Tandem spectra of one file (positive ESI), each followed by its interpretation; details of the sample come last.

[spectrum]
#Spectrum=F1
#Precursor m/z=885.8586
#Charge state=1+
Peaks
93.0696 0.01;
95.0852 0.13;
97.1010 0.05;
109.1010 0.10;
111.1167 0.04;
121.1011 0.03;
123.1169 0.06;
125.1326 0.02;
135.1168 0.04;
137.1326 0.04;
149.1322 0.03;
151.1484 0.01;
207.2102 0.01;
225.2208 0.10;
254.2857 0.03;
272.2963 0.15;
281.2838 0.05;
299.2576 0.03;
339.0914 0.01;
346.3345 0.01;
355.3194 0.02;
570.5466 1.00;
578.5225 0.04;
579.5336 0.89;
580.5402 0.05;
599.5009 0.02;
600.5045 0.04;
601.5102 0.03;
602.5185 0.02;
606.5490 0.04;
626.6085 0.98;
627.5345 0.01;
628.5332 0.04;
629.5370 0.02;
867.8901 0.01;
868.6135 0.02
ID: Fragments with one fitting formula: 123.1169 C9H15+, 109.1010 C8H13+, 97.1010 C7H13+, 95.0852 C7H11+. RT = 1714 s

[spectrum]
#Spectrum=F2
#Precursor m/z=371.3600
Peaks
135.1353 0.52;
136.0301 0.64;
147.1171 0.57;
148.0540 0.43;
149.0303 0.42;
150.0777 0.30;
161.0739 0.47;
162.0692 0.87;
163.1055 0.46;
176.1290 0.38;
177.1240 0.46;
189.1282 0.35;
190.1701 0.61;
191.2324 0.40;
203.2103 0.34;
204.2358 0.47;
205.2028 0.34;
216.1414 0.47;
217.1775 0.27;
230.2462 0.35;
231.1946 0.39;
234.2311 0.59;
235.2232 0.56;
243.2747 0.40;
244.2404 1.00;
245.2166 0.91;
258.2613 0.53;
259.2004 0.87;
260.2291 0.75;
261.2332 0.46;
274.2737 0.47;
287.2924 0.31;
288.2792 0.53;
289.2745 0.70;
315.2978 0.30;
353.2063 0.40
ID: Precursor loses C4H8 to 315.2978. Fragments with one fitting formula: 147.1171 C11H15+. RT = 1704 s

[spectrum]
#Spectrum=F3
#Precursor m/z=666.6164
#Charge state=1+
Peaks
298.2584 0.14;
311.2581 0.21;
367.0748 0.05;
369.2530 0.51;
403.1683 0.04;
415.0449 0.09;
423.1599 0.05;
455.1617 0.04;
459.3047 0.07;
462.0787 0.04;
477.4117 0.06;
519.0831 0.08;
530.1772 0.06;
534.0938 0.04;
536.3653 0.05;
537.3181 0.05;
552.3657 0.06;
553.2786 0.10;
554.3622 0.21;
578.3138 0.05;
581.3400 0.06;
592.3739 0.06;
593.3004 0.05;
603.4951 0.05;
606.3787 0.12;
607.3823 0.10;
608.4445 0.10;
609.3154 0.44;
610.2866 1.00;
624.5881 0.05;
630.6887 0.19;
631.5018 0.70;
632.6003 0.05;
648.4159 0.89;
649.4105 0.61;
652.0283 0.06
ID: Tentative composition C45H80NO2+. A better scan would help confirm this. Much of the strong signal is not assigned to this ion. RT = 1709 s

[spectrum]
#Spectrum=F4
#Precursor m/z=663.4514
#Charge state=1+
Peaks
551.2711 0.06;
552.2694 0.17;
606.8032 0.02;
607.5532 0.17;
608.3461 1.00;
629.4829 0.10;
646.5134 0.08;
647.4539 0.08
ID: Composition C42H64O4P+; not identified further. A better scan would help confirm this. Much of the strong signal is not assigned to this ion. RT = 1809 s

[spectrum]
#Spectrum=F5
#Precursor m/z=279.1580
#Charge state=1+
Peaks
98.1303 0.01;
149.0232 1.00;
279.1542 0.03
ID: C16H23O4+; most likely C16H22O4 as [M+H]+. No structure assigned. Likely class: Benzene and substituted derivatives. A better scan would help confirm this. Confidence 0.73. RT = 1773 s.
Peaks: 149.0232: C8H5O3+ (loss of C8H18O)
Candidates for C16H22O4 [M+H]+, with the chance of each: Dibutyl phthalate, CCCCOC(=O)c1ccccc1C(=O)OCCCC 0.27; Diisobutyl phthalate, CC(C)COC(=O)c1ccccc1C(=O)OCC(C)C 0.07; Octyl hydrogen phthalate, CCCCCCCCOC(=O)c1ccccc1C(=O)O 0.06; not listed 0.60

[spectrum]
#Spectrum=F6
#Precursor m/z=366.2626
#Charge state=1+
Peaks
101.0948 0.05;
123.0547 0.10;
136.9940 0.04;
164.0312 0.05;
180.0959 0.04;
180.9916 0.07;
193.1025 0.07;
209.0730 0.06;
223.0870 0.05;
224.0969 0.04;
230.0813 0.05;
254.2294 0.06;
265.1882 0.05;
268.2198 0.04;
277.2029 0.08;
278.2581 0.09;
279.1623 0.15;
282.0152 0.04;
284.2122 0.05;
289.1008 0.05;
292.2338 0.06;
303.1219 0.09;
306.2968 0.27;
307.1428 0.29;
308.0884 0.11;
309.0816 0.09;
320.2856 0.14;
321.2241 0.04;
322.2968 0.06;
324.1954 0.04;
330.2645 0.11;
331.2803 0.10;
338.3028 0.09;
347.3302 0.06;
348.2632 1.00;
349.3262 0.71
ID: Tentative composition C21H36NO4+. Much of the strong signal is not assigned to this ion. RT = 1796 s

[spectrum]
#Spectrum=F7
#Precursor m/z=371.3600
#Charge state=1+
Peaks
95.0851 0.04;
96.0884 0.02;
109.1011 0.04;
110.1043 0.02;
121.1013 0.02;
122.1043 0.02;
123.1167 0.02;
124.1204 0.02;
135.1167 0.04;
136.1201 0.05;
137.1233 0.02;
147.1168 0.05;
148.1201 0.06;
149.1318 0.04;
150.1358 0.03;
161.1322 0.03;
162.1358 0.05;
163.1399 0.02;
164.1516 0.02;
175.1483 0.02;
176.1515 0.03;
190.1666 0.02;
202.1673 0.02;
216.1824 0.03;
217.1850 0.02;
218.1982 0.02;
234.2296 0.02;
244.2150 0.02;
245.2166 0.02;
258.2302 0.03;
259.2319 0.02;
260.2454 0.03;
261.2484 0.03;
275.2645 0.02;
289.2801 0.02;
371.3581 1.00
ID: Fragments with one fitting formula: 161.1322 C12H17+, 149.1318 C11H17+, 147.1168 C11H15+, 135.1167 C10H15+, 123.1167 C9H15+, 121.1013 C9H13+, 109.1011 C8H13+, 95.0851 C7H11+. RT = 1744 s

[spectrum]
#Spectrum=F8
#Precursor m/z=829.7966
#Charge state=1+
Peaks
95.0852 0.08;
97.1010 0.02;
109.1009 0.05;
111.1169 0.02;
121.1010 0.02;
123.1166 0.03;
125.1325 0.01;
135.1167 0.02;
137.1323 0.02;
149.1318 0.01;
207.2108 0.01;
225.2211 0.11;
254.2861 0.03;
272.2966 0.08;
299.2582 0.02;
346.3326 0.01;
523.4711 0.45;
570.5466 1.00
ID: Fragments with one fitting formula: 109.1009 C8H13+, 95.0852 C7H11+. RT = 1755 s

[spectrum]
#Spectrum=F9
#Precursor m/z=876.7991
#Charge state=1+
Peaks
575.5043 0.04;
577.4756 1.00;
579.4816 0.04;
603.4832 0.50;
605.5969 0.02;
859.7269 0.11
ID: Composition C55H106NO6+; not identified further. A better scan would help confirm this. RT = 1686 s

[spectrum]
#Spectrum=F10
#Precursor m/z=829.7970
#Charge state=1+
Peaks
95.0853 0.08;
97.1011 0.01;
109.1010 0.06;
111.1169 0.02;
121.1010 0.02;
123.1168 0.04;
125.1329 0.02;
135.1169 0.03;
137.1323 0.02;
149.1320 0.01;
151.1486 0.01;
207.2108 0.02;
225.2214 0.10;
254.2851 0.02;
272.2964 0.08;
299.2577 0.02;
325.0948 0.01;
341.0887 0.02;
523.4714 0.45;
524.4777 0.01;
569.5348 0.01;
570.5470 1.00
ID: Fragments with one fitting formula: 109.1010 C8H13+, 95.0853 C7H11+. RT = 1726 s

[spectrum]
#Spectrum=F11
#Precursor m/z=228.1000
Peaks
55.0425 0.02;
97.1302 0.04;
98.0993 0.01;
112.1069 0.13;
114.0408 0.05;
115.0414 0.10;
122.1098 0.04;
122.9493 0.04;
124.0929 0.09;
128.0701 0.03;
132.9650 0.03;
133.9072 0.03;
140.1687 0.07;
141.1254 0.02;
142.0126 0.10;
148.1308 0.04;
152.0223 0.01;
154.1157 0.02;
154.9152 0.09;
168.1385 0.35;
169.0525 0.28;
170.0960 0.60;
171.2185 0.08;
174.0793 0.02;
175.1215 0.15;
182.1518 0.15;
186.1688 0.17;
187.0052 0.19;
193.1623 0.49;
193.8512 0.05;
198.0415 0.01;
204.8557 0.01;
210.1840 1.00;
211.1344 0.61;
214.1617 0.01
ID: Fragments with one fitting formula: 170.0960 C12H12N+. RT = 1777 s

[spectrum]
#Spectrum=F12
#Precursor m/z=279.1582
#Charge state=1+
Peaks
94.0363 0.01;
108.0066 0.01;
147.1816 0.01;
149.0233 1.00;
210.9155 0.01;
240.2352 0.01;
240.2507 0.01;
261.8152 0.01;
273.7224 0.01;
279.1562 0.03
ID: C16H23O4+; most likely C16H22O4 as [M+H]+. No structure assigned. Likely class: Benzene and substituted derivatives. Confidence 0.89. RT = 1750 s.
Peaks: 279.1562: C16H23O4+ (precursor); 149.0233: C8H5O3+ (loss of C8H18O)
Candidates for C16H22O4 [M+H]+, with the chance of each: Diisobutyl phthalate, CC(C)COC(=O)c1ccccc1C(=O)OCC(C)C 0.30; Dibutyl phthalate, CCCCOC(=O)c1ccccc1C(=O)OCCCC 0.07; Octyl hydrogen phthalate, CCCCCCCCOC(=O)c1ccccc1C(=O)O 0.06; not listed 0.57

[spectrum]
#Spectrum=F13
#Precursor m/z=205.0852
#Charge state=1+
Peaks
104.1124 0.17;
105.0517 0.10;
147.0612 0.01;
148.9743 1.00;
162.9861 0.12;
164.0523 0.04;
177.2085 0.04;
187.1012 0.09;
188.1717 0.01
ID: Tentative composition C12H13O3+. A better scan would help confirm this. Much of the strong signal is not assigned to this ion. RT = 1803 s

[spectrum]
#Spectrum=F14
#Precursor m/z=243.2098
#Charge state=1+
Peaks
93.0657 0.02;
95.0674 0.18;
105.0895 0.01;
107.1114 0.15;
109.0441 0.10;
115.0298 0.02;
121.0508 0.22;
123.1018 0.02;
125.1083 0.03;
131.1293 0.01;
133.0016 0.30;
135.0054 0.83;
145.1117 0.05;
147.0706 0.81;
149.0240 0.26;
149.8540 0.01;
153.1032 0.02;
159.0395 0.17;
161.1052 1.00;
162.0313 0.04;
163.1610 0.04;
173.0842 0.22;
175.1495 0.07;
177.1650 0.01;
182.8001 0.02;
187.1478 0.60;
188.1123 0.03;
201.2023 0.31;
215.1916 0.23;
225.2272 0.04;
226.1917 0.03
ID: Composition C18H27+; not identified further. A better scan would help confirm this. Much of the strong signal is not assigned to this ion. RT = 1740 s

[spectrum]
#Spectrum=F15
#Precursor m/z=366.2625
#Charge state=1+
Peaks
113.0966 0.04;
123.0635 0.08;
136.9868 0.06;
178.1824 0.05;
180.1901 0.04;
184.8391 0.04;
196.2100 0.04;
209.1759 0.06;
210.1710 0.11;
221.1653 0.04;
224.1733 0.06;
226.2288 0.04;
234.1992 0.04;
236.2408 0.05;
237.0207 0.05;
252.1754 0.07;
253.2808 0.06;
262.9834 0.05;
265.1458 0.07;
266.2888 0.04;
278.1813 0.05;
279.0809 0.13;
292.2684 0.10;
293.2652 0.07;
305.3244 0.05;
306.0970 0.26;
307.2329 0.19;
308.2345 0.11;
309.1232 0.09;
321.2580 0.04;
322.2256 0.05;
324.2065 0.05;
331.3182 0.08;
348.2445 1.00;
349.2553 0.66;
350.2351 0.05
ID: Tentative composition C21H36NO4+. Much of the strong signal is not assigned to this ion. RT = 1726 s

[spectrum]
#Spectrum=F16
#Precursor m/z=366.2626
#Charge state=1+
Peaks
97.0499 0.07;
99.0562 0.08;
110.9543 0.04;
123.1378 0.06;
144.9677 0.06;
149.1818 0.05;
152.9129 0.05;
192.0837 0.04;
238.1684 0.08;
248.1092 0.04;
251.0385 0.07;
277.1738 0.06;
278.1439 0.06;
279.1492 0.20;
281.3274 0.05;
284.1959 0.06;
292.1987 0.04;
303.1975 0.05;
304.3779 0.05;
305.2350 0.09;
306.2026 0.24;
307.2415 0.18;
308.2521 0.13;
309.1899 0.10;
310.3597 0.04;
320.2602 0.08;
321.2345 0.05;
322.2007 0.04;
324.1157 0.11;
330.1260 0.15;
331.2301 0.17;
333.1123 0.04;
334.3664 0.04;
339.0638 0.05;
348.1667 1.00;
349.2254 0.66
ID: Tentative composition C21H36NO4+. Much of the strong signal is not assigned to this ion. RT = 1696 s

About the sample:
Organism: Homo sapiens
Instrument: LTQ Velos ETD
Run details: clinical group: undiagnosed disease patient or relative; method: LC-MS/MS lipidomics, positive mode; material: cerebrospinal fluid
Dataset: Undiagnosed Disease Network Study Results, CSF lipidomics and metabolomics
